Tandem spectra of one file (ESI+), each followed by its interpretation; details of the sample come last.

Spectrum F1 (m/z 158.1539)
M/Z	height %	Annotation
55.9349	9
57.0703	8	C4H9+
76.9282	2
88.9685	2
97.0075	3
102.0914	39	C5H12NO+ loss of C4H8
106.9920	3
107.9503	2
117.9600	2
125.0025	7
125.9610	2
128.0705	2
128.9507	10
131.0855	2
135.9456	4
146.9613	8
153.9559	4
158.1540	100	C9H20NO+ (precursor)
Result: C9H20NO+; most likely C9H19NO as [M+H]+. No structure assigned. Observed at 3.3 min.
Structure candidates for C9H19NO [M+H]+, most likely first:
3-methyl-N-(2-methylpropyl)butanamide, CC(C)CNC(=O)CC(C)C, p=0.06
N-(2-methylpropyl)pentanamide, CCCCC(=O)NCC(C)C, p=0.06
N,N-dibutylformamide, CCCCN(C=O)CCCC, p=0.05
other, p=0.83

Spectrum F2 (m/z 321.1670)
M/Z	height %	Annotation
55.0548	6	C4H7+
67.0547	7	C5H7+
69.0703	12	C5H9+
81.0701	16	C6H9+
93.0701	18	C7H9+
95.0857	13	C7H11+
105.0701	15	C8H9+
107.0853	13	C8H11+
109.1013	17	C8H13+
119.0858	14	C9H11+
121.1011	13	C9H13+
131.0854	7	C10H11+
133.1012	17	C10H13+
147.0806	13	C10H11O+
151.1118	19	C10H15O+
171.1173	13	C13H15+
303.2304	13
321.1664	100	C16H26NaO5+ (precursor)
Result: Best ion formula, uncertain: C16H26NaO5+. A better scan would help confirm this. Observed at 3.4 min.

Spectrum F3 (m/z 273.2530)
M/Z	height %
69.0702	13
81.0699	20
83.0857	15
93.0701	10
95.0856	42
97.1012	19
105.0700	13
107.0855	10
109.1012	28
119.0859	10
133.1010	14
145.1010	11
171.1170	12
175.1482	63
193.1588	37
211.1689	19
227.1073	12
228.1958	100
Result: Neutral losses: C2H7N to 228.1958. By mass alone: 97.1012 C7H13+, 83.0857 C6H11+, 69.0702 C5H9+. Formula candidates: C15H33N2O2+ (score 0.10, explains 68%). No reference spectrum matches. Observed at 3.3 min.

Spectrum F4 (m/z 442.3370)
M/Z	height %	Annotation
57.0339	11	C3H5O+
59.0496	100	C3H7O+
60.0529	1
73.0286	5	C3H5O2+
87.0443	1
89.0597	6	C4H9O2+ (piece *COC(C)CO)
99.0803	2
101.0963	2
115.0754	5	C6H11O2+
117.0910	42	C6H13O2+
118.0945	1
133.0856	3
175.1329	17	C9H19O3+
233.1746	6	C12H25O4+
291.2165	1
425.3101	3
Result: [M+NH4]+ of C21H44O8, probably PPG (7), CC(O)COC(C)COC(C)COC(C)COC(C)COC(C)COC(C)CO. Class: Organooxygen compounds. Observed at 3.0 min.
Structure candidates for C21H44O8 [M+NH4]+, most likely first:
PPG (7), CC(O)COC(C)COC(C)COC(C)COC(C)COC(C)COC(C)CO, p=0.86
CC(O)COCC(C)OCC(C)OCC(C)OCC(C)OCC(C)OCC(C)O, p=0.03
other, p=0.11

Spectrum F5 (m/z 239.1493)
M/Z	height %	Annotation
58.0656	2
59.0495	2
73.0286	12	C3H5O2+
81.0700	3
87.0443	4
89.0597	100	C4H9O2+ (piece *CCOCCO)
90.0630	2
105.0335	3
107.0702	4
124.0757	5
133.0859	35	C6H13O3+ (piece *CCOCCOCCO)
151.0963	3
163.0749	3
177.1118	3
195.1227	10	C8H19O5+ loss of C2H4O
208.1329	5
224.1203	3
230.2005	3
Result: [M+H]+ of C10H22O6, probably pentaethylene glycol, OCCOCCOCCOCCOCCO. Class: Organooxygen compounds. Observed at 3.1 min.
Structure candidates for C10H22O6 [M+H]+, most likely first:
pentaethylene glycol, OCCOCCOCCOCCOCCO, p=0.86
other, p=0.14

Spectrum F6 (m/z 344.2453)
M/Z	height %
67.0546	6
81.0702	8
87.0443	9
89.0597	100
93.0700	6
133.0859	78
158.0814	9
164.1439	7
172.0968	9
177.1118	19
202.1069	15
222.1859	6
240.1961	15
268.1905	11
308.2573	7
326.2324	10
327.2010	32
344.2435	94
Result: By mass alone: 164.1439 C11H18N+, 158.0814 C7H12NO3+, 93.0700 C7H9+, 89.0597 C4H9O2+, 87.0443 C4H7O2+, 81.0702 C6H9+, 67.0546 C5H7+. No confident formula. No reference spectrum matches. Observed at 3.0 min.

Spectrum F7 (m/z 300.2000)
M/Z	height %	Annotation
81.0702	7	C6H9+
89.0597	100	C4H9O2+ (piece *CCOCCO)
93.0700	6	C7H9+
95.0855	7	C7H11+
105.0700	8	C8H9+
121.0647	8	C8H9O+
129.0698	6	C10H9+
133.0859	47	C6H13O3+ (piece *CCOCCOCCO)
143.0853	9	C11H11+
147.0806	8	C10H11O+
157.1016	9	C12H13+
159.0806	7	C11H11O+
161.0961	7	C11H13O+
169.1012	6
177.1123	16
195.1183	7
213.1279	7
283.1737	37	C12H27O7+ loss of NH3
Result: [M+NH4]+ of C12H26O7, probably Hexaethylene glycol, OCCOCCOCCOCCOCCOCCO. Class: Organooxygen compounds. A better scan would help confirm this. Observed at 3.1 min.
Structure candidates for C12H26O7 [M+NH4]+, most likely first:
Hexaethylene glycol, OCCOCCOCCOCCOCCOCCO, p=0.73
other, p=0.27

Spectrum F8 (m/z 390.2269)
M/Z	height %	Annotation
60.0561	7
71.0858	6	C5H11+
89.0599	6
105.0702	4
149.0234	32	C8H5O3+
159.1167	7	C12H15+
167.0344	5	C8H7O4+
172.0970	13	C8H14NO3+
173.0976	6
173.1325	62	C13H17+
174.0761	15	C7H12NO4+
174.1366	5
186.1039	18	C13H14O+•
201.1274	100	C14H17O+
202.1306	6
213.1283	6	C15H17O+
330.8898	10
372.2191	10
Result: Best ion formula, uncertain: C22H32NO5+. This ion alone may not settle the call. Observed at 3.3 min.

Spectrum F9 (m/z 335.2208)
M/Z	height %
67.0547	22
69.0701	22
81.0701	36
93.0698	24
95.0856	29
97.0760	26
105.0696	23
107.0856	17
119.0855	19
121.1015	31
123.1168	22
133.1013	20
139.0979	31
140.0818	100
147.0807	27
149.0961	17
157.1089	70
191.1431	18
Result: By mass alone: 140.0818 C6H10N3O+, 133.1013 C10H13+, 123.1168 C9H15+, 121.1015 C9H13+, 119.0855 C9H11+, 107.0856 C8H11+, 105.0696 C8H9+, 97.0760 C5H9N2+, 95.0856 C7H11+, 93.0698 C7H9+, 81.0701 C6H9+, 69.0701 C5H9+, 67.0547 C5H7+. No confident formula. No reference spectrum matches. Observed at 3.0 min.

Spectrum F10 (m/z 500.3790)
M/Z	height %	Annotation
57.0340	10	C3H5O+
59.0496	100	C3H7O+
60.0530	1
99.0804	3
101.0961	2
115.0755	6	C6H11O2+
117.0911	42	C6H13O2+
118.0943	1
157.1226	1
175.1330	18	C9H19O3+
176.1361	1
233.1749	6	C12H25O4+
291.2168	1
447.3464	3
483.3524	1
Result: [M+NH4]+ of C24H50O9, probably PPG (8), CC(O)COC(C)COC(C)COC(C)COC(C)COC(C)COC(C)COC(C)CO. Class: Organooxygen compounds. Observed at 3.3 min.
Structure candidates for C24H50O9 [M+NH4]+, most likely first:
PPG (8), CC(O)COC(C)COC(C)COC(C)COC(C)COC(C)COC(C)COC(C)CO, p=0.72
CC(O)COC(C)COC(C)COC(C)COCC(C)OCC(C)OCC(C)OCC(C)O, p=0.06
other, p=0.22

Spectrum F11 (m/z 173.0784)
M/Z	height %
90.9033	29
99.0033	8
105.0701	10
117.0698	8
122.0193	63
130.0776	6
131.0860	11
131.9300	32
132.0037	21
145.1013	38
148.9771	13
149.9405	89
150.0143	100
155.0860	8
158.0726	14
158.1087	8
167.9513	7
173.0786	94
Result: Best ion formula, uncertain: C6H14NaO4+. A better scan would help confirm this. Much of the strong signal is not assigned to this ion. Observed at 3.2 min.

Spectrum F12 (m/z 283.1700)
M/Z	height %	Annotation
73.0287	12	C3H5O2+
87.0442	8	C4H7O2+
89.0597	96
105.0699	100	C8H9+
106.0732	14
133.0859	41
134.0965	20
160.1123	6
161.0962	4
172.1114	5
177.1122	6
195.1208	3
209.1324	3
237.1277	4
239.1486	13
259.1211	3
264.1745	34
265.1780	16
Result: Best ion formula, uncertain: C19H23O2+. A better scan would help confirm this. Observed at 3.0 min.

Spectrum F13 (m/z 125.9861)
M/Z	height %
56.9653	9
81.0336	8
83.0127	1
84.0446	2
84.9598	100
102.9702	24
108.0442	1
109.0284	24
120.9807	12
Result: Likely calcium adduct ion: CaC3H4NO2+. Observed at 3.1 min.

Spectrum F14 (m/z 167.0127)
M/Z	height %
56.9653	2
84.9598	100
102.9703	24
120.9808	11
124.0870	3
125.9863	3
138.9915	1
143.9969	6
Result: Reads as inorganic or metal-containing ion. Observed at 3.3 min.

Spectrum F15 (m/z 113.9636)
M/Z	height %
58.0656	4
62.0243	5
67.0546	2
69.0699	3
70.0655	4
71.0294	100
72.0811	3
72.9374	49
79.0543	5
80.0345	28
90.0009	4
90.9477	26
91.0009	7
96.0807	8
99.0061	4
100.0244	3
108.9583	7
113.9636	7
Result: No confident formula. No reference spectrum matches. Observed at 3.4 min.

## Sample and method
Source given for the study: environmental samples
Mass spectrometer: Q Exactive
Preparation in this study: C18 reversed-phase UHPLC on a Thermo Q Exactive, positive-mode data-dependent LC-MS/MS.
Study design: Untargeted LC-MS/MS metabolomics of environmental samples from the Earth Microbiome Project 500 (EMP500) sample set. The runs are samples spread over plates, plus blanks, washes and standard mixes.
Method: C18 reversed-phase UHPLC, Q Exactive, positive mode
Data set: EMP 500 Metabolomics
Repository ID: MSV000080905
